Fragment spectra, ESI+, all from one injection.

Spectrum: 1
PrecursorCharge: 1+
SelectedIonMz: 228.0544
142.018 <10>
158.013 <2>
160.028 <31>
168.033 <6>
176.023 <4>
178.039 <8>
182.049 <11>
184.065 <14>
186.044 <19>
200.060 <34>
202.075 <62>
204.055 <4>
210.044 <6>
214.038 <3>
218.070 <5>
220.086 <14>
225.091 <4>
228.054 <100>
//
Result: Neutral losses: CO to 200.060, C2H2O to 186.044, CO2 to 184.065, CH2O2 to 182.049. RT = 112 s

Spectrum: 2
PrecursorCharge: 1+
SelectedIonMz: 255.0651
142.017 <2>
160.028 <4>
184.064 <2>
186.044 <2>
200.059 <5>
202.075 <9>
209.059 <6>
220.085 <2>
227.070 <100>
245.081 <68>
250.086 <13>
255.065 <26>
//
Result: Reads as metal adduct ion. RT = 55 s

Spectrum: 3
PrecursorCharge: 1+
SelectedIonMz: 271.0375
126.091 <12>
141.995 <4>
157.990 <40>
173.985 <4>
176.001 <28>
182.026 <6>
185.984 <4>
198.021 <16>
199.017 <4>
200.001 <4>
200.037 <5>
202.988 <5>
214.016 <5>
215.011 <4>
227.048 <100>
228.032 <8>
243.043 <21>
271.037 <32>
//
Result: Neutral losses: CO to 243.043, CO2 to 227.048. RT = 57 s

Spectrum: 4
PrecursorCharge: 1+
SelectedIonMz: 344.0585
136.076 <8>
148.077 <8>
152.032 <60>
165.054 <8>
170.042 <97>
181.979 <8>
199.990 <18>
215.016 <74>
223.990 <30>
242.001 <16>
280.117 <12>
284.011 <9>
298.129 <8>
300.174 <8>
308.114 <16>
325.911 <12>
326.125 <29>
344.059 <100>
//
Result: Ion C11H15NNaO10+, likely [M+Na]+ of C11H15NO10; structure open. Likely class: Carboxylic acids and derivatives. This scan alone may not settle the call. RT = 28 s.
Peaks:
  136.076 C8H10NO+
  152.032 C5H7NNaO3+ loss of C6H8O7
  165.054 C9H9O3+ loss of C2H6NNaO7
  170.042 C5H9NNaO4+ loss of C6H6O6
  215.016 C6H8NaO7+ loss of C5H7NO3
  344.059 precursor
Possible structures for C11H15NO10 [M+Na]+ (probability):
  O=C(O)CCC(NC(=O)CC(O)(CC(=O)O)C(=O)O)C(=O)O: 0.13
  O=C(O)CCC(NC(=O)C(O)(CC(=O)O)CC(=O)O)C(=O)O: 0.04
  NC(CCC(=O)OC(CC(=O)O)(CC(=O)O)C(=O)O)C(=O)O: 0.04
  NC(CCC(=O)O)C(=O)OC(CC(=O)O)(CC(=O)O)C(=O)O: 0.03
  not listed: 0.76

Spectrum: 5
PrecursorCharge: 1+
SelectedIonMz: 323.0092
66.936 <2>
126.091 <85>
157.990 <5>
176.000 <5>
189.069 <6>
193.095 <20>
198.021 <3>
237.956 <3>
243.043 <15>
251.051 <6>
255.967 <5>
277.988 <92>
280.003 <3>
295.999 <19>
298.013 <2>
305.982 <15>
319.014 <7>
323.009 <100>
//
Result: Neutral losses: NH3 to 305.982, HCN to 295.999, CH3NO to 277.988, HPO3 to 243.043. RT = 58 s

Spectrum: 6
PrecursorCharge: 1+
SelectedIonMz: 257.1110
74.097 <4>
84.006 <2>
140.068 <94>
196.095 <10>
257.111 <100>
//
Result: Formula candidates: C9H18N2NaO5+ 0.17. RT = 68 s

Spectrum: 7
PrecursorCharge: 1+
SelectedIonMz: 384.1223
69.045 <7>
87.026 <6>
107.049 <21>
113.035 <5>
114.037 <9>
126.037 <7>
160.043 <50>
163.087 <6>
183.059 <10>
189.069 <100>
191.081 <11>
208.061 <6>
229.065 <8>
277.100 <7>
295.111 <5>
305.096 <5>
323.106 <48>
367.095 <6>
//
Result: Tentatively amoxicilloic acid, CC1(C)SC(C(NC(=O)C(N)c2ccc(O)cc2)C(=O)O)NC1C(=O)O or a related isomer (C16H21N3O6S, [M+H]+). RT = 31 s.
Peaks:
  69.045 C3H5N2+
  87.026 C4H7S+
  107.049 C7H7O+
  113.035 C4H5N2O2+
  114.037 C5H8NS+
  126.037 C6H8NS+
  160.043 C6H10NO2S+
  163.087 C9H11N2O+
  183.059 C8H11N2OS+
  191.081 C10H11N2O2+ loss of C6H11NO4S
  208.061 C10H10NO4+ loss of C6H12N2O2S
  229.065 C9H13N2O3S+ loss of C7H9NO3
  295.111 C14H19N2O3S+ loss of C2H3NO3
  305.096 C15H17N2O3S+ loss of CH5NO3
  323.106 C15H19N2O4S+ loss of CH3NO2
  367.095 C16H19N2O6S+ loss of NH3
Possible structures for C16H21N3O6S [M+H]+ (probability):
  amoxicilloic acid, CC1(C)SC(C(NC(=O)C(N)c2ccc(O)cc2)C(=O)O)NC1C(=O)O: 0.57
  not listed: 0.43

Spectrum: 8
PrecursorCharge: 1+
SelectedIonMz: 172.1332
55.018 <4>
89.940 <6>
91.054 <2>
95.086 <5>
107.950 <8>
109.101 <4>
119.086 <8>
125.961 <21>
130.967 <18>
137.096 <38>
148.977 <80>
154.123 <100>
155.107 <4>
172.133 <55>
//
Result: Likely gabapentin, NCC1(CC(=O)O)CCCCC1 (C9H17NO2, [M+H]+). RT = 79 s.
Peaks:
  95.086 C7H11+ loss of C2H7NO2
  119.086 C9H11+ loss of 2 H2O + NH3
  137.096 C9H13O+ loss of H2O + NH3
  154.123 C9H16NO+ loss of H2O
  155.107 C9H15O2+ loss of NH3
  172.133 precursor
Possible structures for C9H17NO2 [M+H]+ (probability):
  gabapentin, NCC1(CC(=O)O)CCCCC1: 0.80
  not listed: 0.20

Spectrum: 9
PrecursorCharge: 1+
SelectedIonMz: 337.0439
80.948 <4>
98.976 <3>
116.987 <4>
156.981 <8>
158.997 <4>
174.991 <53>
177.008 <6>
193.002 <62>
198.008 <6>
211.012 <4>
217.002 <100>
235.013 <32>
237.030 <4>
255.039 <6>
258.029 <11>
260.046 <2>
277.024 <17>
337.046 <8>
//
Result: Reads as metal adduct ion. RT = 28 s

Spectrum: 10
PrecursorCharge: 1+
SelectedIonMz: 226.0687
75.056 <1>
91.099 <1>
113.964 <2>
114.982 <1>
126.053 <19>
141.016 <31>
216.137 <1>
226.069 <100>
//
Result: Best ion formula, uncertain: C8H13NNaO5+. RT = 38 s.
Peaks:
  126.053 C4H9NNaO2+ loss of C4H4O3
  141.016 C4H6NaO4+ loss of C4H7NO
  226.069 precursor

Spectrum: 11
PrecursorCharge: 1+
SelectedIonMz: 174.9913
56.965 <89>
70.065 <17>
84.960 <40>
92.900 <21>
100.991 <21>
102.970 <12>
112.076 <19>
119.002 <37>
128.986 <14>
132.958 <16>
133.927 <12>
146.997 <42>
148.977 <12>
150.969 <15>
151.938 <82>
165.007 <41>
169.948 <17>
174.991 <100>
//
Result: Reads as inorganic or metal-containing ion. RT = 29 s

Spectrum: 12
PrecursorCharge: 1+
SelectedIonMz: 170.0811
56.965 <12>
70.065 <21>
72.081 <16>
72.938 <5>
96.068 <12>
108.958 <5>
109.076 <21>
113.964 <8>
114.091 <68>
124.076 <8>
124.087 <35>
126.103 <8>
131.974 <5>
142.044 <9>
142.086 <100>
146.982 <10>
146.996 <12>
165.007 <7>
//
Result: Ion C8H12NO3+, likely [M+H]+ of C8H11NO3; structure open. RT = 35 s.
Peaks:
  70.065 C4H8N+ loss of C4H4O3
  72.081 C4H10N+ loss of C4H2O3
  114.091 C6H12NO+ loss of C2O2
  124.076 C7H10NO+ loss of CH2O2
  142.086 C7H12NO2+ loss of CO

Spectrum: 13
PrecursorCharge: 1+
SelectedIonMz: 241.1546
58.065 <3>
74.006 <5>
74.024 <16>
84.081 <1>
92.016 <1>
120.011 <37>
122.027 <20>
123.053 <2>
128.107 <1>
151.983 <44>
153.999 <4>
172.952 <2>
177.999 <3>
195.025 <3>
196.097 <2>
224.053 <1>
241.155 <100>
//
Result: Fragments with one fitting formula: 74.024 C2H4NO2+, 58.065 C3H8N+. RT = 28 s

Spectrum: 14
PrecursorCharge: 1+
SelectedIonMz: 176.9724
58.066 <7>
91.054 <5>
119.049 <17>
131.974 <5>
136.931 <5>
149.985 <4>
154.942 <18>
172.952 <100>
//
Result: Reads as inorganic or metal-containing ion. RT = 45 s

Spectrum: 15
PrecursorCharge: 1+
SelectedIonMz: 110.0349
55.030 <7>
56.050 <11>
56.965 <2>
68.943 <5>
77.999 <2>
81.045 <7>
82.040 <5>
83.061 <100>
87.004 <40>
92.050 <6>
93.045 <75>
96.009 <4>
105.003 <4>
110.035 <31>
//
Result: Best ion formula, uncertain: C4H4N3O+. This spectrum alone may not be enough to confirm it. RT = 29 s

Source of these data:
Sample origin: Homo sapiens
MS platform: Q Exactive
Preparation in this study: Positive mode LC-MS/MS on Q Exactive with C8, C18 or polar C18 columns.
This injection: method: positive mode, polar C18 column, Q Exactive
Study: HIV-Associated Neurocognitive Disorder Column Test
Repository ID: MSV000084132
